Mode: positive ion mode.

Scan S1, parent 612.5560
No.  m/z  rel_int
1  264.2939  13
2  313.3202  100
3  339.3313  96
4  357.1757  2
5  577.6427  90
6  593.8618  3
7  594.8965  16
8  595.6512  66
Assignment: Ion formula probably C37H74NO5+. A better scan would help confirm this. Some main peaks are unassigned, so the spectrum may be mixed. Observed at 61.2 min.

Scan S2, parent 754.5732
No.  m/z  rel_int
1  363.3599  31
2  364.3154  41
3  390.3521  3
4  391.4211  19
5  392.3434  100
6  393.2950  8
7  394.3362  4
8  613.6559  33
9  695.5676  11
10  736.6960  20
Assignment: Ion formula probably C43H81NO7P+. A better scan would help confirm this. Observed at 60.2 min.

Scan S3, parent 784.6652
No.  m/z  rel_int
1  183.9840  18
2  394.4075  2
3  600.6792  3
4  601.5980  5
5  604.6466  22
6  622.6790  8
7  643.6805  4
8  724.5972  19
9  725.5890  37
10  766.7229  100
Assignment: Ion formula probably C46H90NO8+. Some main peaks are unassigned, so the spectrum may be mixed. Observed at 61.3 min.

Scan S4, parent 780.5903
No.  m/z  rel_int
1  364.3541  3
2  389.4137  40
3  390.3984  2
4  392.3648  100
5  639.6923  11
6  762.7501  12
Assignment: Likely the lipid PE 40:3 (C45H84NO8P, [M+H-H2O]+). Estimated probability 0.71. Observed at 60.9 min.
Fragment ions: 389.4137: C28H53+

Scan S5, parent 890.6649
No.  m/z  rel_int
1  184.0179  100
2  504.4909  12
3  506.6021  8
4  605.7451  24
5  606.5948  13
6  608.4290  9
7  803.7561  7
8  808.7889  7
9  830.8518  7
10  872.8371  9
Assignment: Ion formula probably C52H93NO8P+. A better scan would help confirm this. Some main peaks are unassigned, so the spectrum may be mixed. Observed at 62.7 min.

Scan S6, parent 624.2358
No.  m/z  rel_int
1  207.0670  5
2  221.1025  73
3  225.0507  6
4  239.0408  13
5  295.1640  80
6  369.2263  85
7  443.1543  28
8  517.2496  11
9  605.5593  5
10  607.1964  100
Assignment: Likely siloxane background ion. A better scan would help confirm this. Estimated probability 0.93. Observed at 61.6 min.

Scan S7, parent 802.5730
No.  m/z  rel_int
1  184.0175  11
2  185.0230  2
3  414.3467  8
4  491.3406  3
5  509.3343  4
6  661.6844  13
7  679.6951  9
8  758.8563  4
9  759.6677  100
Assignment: Ion formula probably C45H82NNaO7P+. A better scan would help confirm this. Some main peaks are unassigned, so the spectrum may be mixed. Observed at 61.1 min.

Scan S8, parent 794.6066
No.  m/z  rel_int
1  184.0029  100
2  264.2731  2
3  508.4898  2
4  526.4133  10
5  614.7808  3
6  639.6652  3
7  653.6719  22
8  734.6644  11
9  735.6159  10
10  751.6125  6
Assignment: C46H85NO7P+; most likely C46H84NO7P as [M+H]+. No structure assigned. Class: Glycerophospholipids. Estimated probability 0.85. Observed at 60.8 min.

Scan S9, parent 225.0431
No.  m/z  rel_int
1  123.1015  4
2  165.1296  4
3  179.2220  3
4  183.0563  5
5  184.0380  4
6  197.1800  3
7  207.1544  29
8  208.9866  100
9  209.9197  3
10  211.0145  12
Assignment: Likely inorganic or metal-containing ion. A better scan would help confirm this. Estimated probability 0.76. Observed at 61.9 min.

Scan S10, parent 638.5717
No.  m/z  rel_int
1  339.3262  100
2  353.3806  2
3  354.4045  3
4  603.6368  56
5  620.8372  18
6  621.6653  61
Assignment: Ion formula probably C39H76NO5+. Observed at 61.6 min.

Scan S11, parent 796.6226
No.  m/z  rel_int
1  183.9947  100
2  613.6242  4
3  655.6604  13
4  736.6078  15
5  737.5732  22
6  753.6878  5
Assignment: Tentatively the lipid PC 38:2 (C46H88NO8P, [M+H-H2O]+). A better scan would help confirm this. Estimated probability 0.61. Observed at 62.4 min.
Fragment ions: 737.5732: C43H80NO6P+•

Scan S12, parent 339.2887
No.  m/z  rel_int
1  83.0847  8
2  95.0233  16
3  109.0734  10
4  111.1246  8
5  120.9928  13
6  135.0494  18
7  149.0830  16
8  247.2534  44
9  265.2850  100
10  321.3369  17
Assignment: Composition C21H39O3+; not identified further. A better scan would help confirm this. Some main peaks are unassigned, so the spectrum may be mixed. Observed at 61.4 min.

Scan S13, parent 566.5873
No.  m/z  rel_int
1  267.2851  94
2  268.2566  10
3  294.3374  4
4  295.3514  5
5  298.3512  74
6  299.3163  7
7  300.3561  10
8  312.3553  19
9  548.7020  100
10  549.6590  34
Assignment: Composition C37H76NO2+; not identified further. A better scan would help confirm this. Some main peaks are unassigned, so the spectrum may be mixed. Observed at 62.9 min.

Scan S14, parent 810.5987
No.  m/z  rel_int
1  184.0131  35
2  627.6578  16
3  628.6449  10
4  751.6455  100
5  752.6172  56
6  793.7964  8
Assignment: Ion formula probably C46H85NO8P+. A better scan would help confirm this. Observed at 61.8 min.

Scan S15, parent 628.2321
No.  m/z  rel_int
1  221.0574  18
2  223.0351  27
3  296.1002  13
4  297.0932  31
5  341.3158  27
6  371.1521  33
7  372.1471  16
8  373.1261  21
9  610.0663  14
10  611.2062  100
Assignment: Losses from the precursor: NH3 to 611.2062. Candidate ion formulas, none certain: C31H38N3O9S+ (score 0.53, explains 89%). Assuming C31H38N3O9S+: main product ions: 611.2062 C31H35N2O9S+, 372.1471 C17H26NO6S+, 371.1521 C18H27O6S+, 223.0351 C9H7N2O5+. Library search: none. Observed at 61.7 min.

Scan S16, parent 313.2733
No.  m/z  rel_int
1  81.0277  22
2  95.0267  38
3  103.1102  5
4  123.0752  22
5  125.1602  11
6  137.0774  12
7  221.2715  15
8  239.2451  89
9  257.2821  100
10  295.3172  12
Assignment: Ion formula probably C19H37O3+. A better scan would help confirm this. Some main peaks are unassigned, so the spectrum may be mixed. Observed at 61.0 min.

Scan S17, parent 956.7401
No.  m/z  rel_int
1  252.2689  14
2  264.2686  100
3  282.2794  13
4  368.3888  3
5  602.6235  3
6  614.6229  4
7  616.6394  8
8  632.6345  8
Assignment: Tentatively the lipid Hex2Cer 42:1;O2 (C54H103NO13, [M+H-H2O]+). Estimated probability 0.67. Observed at 62.5 min.
Fragment ions: 252.2689: C17H34N+ | 264.2686: C18H34N+ | 282.2794: C18H36NO+ | 616.6394: C42H82NO+ | 632.6345: C42H82NO2+

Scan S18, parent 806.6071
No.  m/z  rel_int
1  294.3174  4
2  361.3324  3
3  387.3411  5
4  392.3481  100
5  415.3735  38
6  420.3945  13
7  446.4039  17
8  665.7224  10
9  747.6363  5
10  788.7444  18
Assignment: Ion formula probably C47H85NO7P+. A better scan would help confirm this. Some main peaks are unassigned, so the spectrum may be mixed. Observed at 62.1 min.

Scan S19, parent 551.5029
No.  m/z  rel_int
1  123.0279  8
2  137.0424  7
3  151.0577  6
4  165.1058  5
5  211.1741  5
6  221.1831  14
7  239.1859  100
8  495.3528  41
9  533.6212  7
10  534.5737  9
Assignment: Composition C35H67O4+; not identified further. A better scan would help confirm this. Observed at 61.0 min.

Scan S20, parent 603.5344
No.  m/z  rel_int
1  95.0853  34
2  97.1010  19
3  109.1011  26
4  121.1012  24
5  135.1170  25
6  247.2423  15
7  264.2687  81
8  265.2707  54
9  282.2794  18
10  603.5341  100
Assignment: Ion formula probably C39H71O4+. A better scan would help confirm this. Observed at 61.6 min.

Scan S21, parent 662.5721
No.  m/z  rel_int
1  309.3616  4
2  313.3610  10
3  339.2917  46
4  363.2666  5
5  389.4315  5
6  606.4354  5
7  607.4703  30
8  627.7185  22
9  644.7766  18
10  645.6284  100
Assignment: Ion formula probably C41H76NO5+. Some main peaks are unassigned, so the spectrum may be mixed. Observed at 61.1 min.

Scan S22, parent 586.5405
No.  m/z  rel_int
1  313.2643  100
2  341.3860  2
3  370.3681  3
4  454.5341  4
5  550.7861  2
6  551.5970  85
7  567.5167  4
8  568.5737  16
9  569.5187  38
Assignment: Ion formula probably C35H72NO5+. Observed at 61.0 min.

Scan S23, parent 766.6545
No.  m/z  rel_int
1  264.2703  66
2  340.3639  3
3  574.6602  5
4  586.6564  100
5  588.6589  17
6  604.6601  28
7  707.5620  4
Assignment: Composition C46H88NO7+; not identified further. A better scan would help confirm this. Observed at 61.3 min.

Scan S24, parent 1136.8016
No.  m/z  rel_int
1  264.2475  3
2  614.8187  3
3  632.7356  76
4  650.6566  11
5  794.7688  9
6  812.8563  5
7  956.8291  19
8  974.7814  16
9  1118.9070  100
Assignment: Ion formula probably C60H114NO18+. This ion alone may not settle the call. Observed at 61.5 min.

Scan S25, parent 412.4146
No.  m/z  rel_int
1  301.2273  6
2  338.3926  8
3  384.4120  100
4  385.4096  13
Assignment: Ion formula probably C26H54NO2+. Some main peaks are unassigned, so the spectrum may be mixed. Observed at 60.8 min.

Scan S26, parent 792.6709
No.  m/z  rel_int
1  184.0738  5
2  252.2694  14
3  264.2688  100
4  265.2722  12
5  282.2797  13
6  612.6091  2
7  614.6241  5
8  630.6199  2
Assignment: Tentatively the lipid HexCer 42:2;O2 (C48H91NO8, [M+H-H2O]+). Estimated probability 0.70. Observed at 61.2 min.
Fragment ions: 252.2694: C17H34N+ | 264.2688: C18H34N+ | 282.2797: C18H36NO+ | 614.6241: C42H80NO+

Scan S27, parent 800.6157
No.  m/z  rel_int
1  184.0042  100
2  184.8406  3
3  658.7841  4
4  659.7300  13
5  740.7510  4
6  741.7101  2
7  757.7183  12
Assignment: Ion formula probably C45H87NO8P+. Observed at 60.9 min.

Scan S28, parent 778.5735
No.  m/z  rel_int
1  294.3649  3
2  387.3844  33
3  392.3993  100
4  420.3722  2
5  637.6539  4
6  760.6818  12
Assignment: Composition C45H81NO7P+; not identified further. A better scan would help confirm this. Observed at 60.1 min.

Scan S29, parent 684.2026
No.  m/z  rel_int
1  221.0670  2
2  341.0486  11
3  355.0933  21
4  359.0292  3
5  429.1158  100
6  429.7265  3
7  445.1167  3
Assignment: Likely siloxane background ion. A better scan would help confirm this. Estimated probability 0.93. Observed at 61.1 min.

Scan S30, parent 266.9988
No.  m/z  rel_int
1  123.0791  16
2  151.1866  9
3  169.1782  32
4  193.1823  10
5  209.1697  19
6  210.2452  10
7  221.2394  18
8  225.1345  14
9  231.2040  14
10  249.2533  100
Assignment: No formula scored well. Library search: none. Observed at 61.8 min.

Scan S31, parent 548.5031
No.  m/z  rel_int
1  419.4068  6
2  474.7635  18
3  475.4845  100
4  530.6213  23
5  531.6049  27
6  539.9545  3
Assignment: Ion formula probably C35H66NO3+. A better scan would help confirm this. Observed at 62.3 min.

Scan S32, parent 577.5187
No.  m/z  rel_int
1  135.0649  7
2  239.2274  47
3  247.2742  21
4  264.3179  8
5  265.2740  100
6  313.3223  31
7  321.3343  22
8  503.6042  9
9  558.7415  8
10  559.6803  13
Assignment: Composition C37H69O4+; not identified further. A better scan would help confirm this. Observed at 61.2 min.

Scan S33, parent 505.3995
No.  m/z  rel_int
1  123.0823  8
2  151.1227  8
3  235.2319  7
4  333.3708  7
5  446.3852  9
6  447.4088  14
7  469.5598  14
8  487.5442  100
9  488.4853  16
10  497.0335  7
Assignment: Ion formula probably C30H53N2O4+. A better scan would help confirm this. Observed at 62.1 min.

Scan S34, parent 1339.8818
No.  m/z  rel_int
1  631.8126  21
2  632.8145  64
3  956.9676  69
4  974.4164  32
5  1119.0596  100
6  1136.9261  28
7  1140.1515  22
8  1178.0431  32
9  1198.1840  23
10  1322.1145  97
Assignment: Ion formula probably C68H127N2O23+. This ion alone may not settle the call. Some main peaks are unassigned, so the spectrum may be mixed. Observed at 60.5 min.

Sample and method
Sample origin: Homo sapiens
Instrument: LTQ Orbitrap Velos
Sample metadata: treatment: mock infection (no virus); material: primary lung fibroblasts; method: lipidomics LC-MS/MS, positive mode, HSS T3, LTQ Orbitrap Velos; time: 0 h
Dataset: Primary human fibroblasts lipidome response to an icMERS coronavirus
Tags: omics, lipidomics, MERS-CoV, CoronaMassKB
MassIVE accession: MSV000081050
